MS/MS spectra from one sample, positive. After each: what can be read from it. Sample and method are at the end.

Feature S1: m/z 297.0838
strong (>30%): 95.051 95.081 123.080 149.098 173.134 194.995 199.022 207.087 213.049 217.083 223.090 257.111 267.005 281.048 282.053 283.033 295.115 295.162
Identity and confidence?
Likely siloxane background ion. This scan alone may not settle the call. Retention 5.4 min.

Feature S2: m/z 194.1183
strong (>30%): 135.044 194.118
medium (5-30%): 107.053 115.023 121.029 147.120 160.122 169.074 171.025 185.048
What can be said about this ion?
The ion is C11H16NO2+. Retention 5.4 min.

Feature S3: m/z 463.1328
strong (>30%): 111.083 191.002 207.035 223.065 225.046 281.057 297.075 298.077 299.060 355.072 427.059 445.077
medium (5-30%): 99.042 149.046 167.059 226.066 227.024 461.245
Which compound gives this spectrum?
The ion is C23H22F3N2O3S+. This scan alone may not settle the call. Retention 5.4 min.

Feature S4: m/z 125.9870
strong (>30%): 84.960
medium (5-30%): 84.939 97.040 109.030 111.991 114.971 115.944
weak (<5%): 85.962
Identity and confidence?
Likely inorganic or metal-containing ion. This scan alone may not settle the call. Retention 5.5 min.

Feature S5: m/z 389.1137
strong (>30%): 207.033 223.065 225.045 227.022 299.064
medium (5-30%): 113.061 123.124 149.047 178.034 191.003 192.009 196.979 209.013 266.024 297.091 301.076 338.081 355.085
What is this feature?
Best ion formula, uncertain: C20H16F3N2O3+. This scan alone may not settle the call. Retention 5.5 min.
Chance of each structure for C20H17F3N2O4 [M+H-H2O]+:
  17% floctafenine, O=C(OCC(O)CO)c1ccccc1Nc1ccnc2c(C(F)(F)F)cccc12
  83% other

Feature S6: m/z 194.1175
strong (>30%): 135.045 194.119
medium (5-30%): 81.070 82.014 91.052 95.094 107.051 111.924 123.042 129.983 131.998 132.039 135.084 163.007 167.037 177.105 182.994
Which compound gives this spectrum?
Best ion formula, uncertain: C11H16NO2+. This scan alone may not settle the call. Retention 5.2 min.

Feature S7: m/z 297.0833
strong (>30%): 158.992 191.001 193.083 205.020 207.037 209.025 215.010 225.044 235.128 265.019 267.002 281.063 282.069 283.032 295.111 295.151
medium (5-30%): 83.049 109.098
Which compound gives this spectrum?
Likely siloxane background ion. This scan alone may not settle the call. Retention 5.4 min.

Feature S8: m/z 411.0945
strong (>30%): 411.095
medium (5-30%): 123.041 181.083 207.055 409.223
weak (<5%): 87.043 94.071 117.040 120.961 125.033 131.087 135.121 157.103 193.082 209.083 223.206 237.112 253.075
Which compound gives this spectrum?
Best ion formula, uncertain: C20H15F3N2NaO3+. This ion alone may not settle the call. Retention 5.4 min.

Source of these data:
MS platform: maXis
Method: maXis
Run type: blank
Data set: UCSF E lenta cultures of 30 isolates
Accession: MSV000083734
